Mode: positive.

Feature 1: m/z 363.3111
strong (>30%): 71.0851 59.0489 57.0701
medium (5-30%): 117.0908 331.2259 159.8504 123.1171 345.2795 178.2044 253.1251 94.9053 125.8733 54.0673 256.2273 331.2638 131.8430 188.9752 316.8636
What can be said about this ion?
C20H43O5+; most likely C20H42O5 as [M+H]+. No structure assigned. RT 605 s.
Candidates for C20H42O5 [M+H]+, with the chance of each: 2-[2-[2-(2-octan-2-yloxypropoxy)propoxy]propoxy]propan-1-ol, CCCCCCC(C)OC(C)COC(C)COC(C)COC(C)CO 0.16 | 2-[2-[2-(2-octoxypropoxy)propoxy]propoxy]propan-1-ol, CCCCCCCCOC(C)COC(C)COC(C)COC(C)CO 0.14 | CCCCC(CC)COCC(C)OCC(C)OCC(C)OCC(C)O 0.14 | CC(C)CCCCCOC(C)COC(C)COC(C)COC(C)CO 0.09 | CCCCCCCCOCC(C)OCC(C)OCC(C)OCC(C)O 0.09 | other 0.38
Fragment ions: 57.0701: C4H9+ | 59.0489: C3H7O+ | 71.0851: C5H11+ | 117.0908: C6H13O2+ | 123.1171: C9H15+

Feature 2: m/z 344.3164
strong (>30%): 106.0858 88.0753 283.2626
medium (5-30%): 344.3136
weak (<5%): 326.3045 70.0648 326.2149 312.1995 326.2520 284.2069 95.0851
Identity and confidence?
Likely N,N-bis(2-hydroxyethyl)hexadecanamide, CCCCCCCCCCCCCCCC(=O)N(CCO)CCO or a close isomer (C20H41NO3, [M+H]+). Class: Fatty Acyls. RT 608 s.
Candidates for C20H41NO3 [M+H]+, with the chance of each: N,N-bis(2-hydroxyethyl)hexadecanamide, CCCCCCCCCCCCCCCC(=O)N(CCO)CCO 0.77 | other 0.23
Fragment ions: 88.0753: C4H10NO+ | 106.0858: C4H12NO2+ | 283.2626: C18H35O2+ | 326.3045: C20H40NO2+ | 344.3136: C20H42NO3+ (precursor)

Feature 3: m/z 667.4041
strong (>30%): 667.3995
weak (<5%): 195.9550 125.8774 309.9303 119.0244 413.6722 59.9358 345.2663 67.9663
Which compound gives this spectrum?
Tentative composition C34H60NaO11+. This scan alone may not settle the call. RT 613 s.

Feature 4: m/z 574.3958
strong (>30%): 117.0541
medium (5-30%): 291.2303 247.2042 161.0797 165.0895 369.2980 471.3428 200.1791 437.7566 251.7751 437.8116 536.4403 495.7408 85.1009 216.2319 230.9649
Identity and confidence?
Tentatively CCCCCCCCCc1ccc(OCCOCCOCCOCCOCCOCCOCC(=O)OC)cc1 or a related isomer (C30H52O9, [M+NH4]+). Class: Phenol ethers. RT 616 s.
Candidates for C30H52O9 [M+NH4]+, with the chance of each: CCCCCCCCCc1ccc(OCCOCCOCCOCCOCCOCCOCC(=O)OC)cc1 0.41 | CCCCCCCCCc1ccc(OCCOCCOCCOCCOCCOCCOCCC(=O)O)cc1 0.19 | other 0.40
Fragment ions: 85.1009: C6H13+ | 117.0541: C5H9O3+ | 161.0797: C7H13O4+ | 165.0895: C10H13O2+ | 216.2319: C13H30NO+ | 247.2042: C17H27O+ | 291.2303: C19H31O2+ | 369.2980: C22H41O4+

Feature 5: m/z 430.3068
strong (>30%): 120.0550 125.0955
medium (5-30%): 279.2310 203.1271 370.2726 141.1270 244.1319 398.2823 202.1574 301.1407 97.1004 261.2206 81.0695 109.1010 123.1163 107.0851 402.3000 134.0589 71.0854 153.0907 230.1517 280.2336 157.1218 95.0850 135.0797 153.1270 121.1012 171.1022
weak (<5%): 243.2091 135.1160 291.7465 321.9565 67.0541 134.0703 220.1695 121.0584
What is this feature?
C25H40N3O3+; most likely C25H39N3O3 as [M+H]+. No structure assigned. RT 617 s.
Fragment ions: 71.0854: C5H11+ | 81.0695: C6H9+ | 95.0850: C7H11+ | 97.1004: C7H13+ | 107.0851: C8H11+ | 109.1010: C8H13+ | 120.0550: C6H6N3+ | 121.1012: C9H13+ | 123.1163: C9H15+ | 125.0955: C8H13O+ | 134.0589: C8H8NO+ | 135.0797: C9H11O+ | 135.1160: C10H15+ | 141.1270: C9H17O+ | 153.0907: C9H13O2+ | 153.1270: C10H17O+ | 157.1218: C9H17O2+ | 202.1574: C14H20N+ | 243.2091: C18H27+ | 244.1319: C15H18NO2+ | 261.2206: C18H29O+ | 279.2310: C18H31O2+ | 370.2726: C24H36NO2+

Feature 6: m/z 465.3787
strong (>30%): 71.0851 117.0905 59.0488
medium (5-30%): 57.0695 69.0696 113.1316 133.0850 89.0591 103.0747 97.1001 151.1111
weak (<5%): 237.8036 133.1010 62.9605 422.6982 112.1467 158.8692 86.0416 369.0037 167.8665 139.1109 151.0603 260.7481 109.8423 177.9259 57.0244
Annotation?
C25H53O7+; most likely C25H52O7 as [M+H]+. No structure assigned. Class: Organooxygen compounds. RT 618 s.
Fragment ions: 57.0695: C4H9+ | 59.0488: C3H7O+ | 69.0696: C5H9+ | 71.0851: C5H11+ | 97.1001: C7H13+ | 103.0747: C5H11O2+ | 113.1316: C8H17+ | 117.0905: C6H13O2+ | 151.1111: C10H15O+

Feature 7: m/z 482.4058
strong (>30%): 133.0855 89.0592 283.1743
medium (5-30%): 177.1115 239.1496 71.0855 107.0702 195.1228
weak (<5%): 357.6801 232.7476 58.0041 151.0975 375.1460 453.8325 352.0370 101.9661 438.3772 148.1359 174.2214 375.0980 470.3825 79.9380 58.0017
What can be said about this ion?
C25H56NO7+; most likely C25H52O7 as [M+NH4]+. No structure assigned. Class: Organooxygen compounds. RT 620 s.
Candidates for C25H52O7 [M+NH4]+, with the chance of each: CCCCCCCCCCCCCOCCOCCOCCOCCOCCOCCO 0.27 | CCCCCCCCCCCC(C)OCCOCCOCCOCCOCCOCCO (in silico) 0.08 | other 0.65
Fragment ions: 71.0855: C5H11+ | 107.0702: C4H11O3+ | 195.1228: C8H19O5+ | 283.1743: C12H27O7+

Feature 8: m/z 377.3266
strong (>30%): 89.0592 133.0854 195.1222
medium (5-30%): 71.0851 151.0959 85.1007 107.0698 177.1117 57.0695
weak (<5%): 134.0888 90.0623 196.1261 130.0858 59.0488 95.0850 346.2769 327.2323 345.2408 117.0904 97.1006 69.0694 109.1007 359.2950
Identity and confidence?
Tentatively 2-[2-[2-(2-tridecoxyethoxy)ethoxy]ethoxy]ethanol, CCCCCCCCCCCCCOCCOCCOCCOCCO or a related isomer (C21H44O5, [M+H]+). Class: Organooxygen compounds. RT 627 s.
Candidates for C21H44O5 [M+H]+, with the chance of each: 2-[2-[2-(2-tridecoxyethoxy)ethoxy]ethoxy]ethanol, CCCCCCCCCCCCCOCCOCCOCCOCCO 0.57 | other 0.43
Fragment ions: 57.0695: C4H9+ | 71.0851: C5H11+ | 85.1007: C6H13+ | 107.0698: C4H11O3+ | 151.0959: C6H15O4+ | 195.1222: C8H19O5+

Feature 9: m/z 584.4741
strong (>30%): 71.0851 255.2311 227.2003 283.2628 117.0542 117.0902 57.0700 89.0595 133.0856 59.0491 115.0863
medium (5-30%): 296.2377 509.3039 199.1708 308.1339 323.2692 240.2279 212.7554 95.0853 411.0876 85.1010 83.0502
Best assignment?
Tentatively CCCCCCCCCCCCCCOCCOCCOCCOCCOCCOCCOCCOCCO or a related isomer (C30H62O9, [M+NH4]+). Class: Organooxygen compounds. RT 630 s.
Candidates for C30H62O9 [M+NH4]+, with the chance of each: CCCCCCCCCCCCOCC(C)OCC(C)OCCOCCOCCOCCOCCOCCO 0.21 | CCCCCCCCCCCCCCOCCOCCOCCOCCOCCOCCOCCOCCO 0.09 | other 0.70
Fragment ions: 57.0700: C4H9+ | 59.0491: C3H7O+ | 71.0851: C5H11+ | 85.1010: C6H13+ | 89.0595: C4H9O2+ | 95.0853: C7H11+ | 117.0542: C5H9O3+ | 117.0902: C6H13O2+ | 133.0856: C6H13O3+ | 227.2003: C14H27O2+ | 255.2311: C16H31O2+ | 283.2628: C18H35O2+

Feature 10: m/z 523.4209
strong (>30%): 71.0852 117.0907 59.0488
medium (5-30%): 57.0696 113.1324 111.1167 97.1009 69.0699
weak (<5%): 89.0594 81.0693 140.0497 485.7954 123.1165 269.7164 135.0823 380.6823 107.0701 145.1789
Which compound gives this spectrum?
C28H59O8+; most likely C28H58O8 as [M+H]+. No structure assigned. Class: Organooxygen compounds. RT 632 s.
Fragment ions: 57.0696: C4H9+ | 59.0488: C3H7O+ | 69.0699: C5H9+ | 71.0852: C5H11+ | 81.0693: C6H9+ | 97.1009: C7H13+ | 111.1167: C8H15+ | 113.1324: C8H17+ | 117.0907: C6H13O2+

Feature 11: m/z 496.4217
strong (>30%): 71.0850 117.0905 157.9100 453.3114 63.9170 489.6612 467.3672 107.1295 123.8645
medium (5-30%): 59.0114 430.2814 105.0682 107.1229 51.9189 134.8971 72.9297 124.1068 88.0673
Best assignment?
Tentative composition C26H58NO7+. RT 634 s.

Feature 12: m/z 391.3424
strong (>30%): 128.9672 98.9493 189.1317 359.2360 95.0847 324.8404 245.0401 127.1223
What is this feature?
Tentative composition C22H47O5+. This scan alone may not settle the call. RT 641 s.

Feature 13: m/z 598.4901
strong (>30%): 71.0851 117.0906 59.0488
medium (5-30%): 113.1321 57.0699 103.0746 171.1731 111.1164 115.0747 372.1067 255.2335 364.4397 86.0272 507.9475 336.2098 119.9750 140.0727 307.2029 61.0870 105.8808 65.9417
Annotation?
C31H68NO9+; most likely C31H64O9 as [M+NH4]+. No structure assigned. Class: Organooxygen compounds. RT 643 s.
Fragment ions: 57.0699: C4H9+ | 59.0488: C3H7O+ | 71.0851: C5H11+ | 103.0746: C5H11O2+ | 111.1164: C8H15+ | 113.1321: C8H17+ | 115.0747: C6H11O2+ | 117.0906: C6H13O2+ | 171.1731: C11H23O+

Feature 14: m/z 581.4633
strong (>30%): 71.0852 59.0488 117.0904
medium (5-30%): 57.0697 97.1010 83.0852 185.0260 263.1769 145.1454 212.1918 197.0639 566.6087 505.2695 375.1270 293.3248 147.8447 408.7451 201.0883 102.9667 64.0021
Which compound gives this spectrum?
C31H65O9+; most likely C31H64O9 as [M+H]+. No structure assigned. This scan alone may not settle the call. RT 643 s.
Candidates for C31H64O9 [M+H]+, with the chance of each: CCCCCCCCCCCCCCCOCCOCCOCCOCCOCCOCCOCCOCCO 0.32 | other 0.68
Fragment ions: 57.0697: C4H9+ | 59.0488: C3H7O+ | 71.0852: C5H11+ | 83.0852: C6H11+ | 97.1010: C7H13+ | 117.0904: C6H13O2+

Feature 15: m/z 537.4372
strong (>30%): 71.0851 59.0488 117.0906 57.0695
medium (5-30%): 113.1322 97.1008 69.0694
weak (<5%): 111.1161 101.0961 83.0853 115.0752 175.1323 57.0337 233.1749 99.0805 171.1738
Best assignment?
Tentative composition C29H61O8+. Class: Organooxygen compounds. RT 645 s.
Fragment ions: 57.0695: C4H9+ | 59.0488: C3H7O+ | 69.0694: C5H9+ | 71.0851: C5H11+ | 83.0853: C6H11+ | 97.1008: C7H13+ | 101.0961: C6H13O+ | 111.1161: C8H15+ | 113.1322: C8H17+ | 115.0752: C6H11O2+ | 117.0906: C6H13O2+ | 175.1323: C9H19O3+

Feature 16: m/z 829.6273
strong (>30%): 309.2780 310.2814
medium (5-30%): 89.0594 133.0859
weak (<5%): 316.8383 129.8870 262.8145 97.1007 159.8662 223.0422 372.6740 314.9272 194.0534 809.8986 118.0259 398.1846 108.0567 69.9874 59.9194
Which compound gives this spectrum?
Tentative composition C43H89O14+. Another ion of the same compound would help confirm this. RT 650 s.
Fragment ions: 89.0594: C4H9O2+ | 133.0859: C6H13O3+ | 309.2780: C20H37O2+

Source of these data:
Source given for the study: environmental samples
Acquired on: LTQ Orbitrap Elite
Setting: river water (Tijuana River)
Extract: PPL solid-phase extraction
Method: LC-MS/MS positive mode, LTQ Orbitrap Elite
Site: Tijuana River
Latitude and longitude as deposited: 32.55 N, 117.08 W
Material: seawater or river water
Study: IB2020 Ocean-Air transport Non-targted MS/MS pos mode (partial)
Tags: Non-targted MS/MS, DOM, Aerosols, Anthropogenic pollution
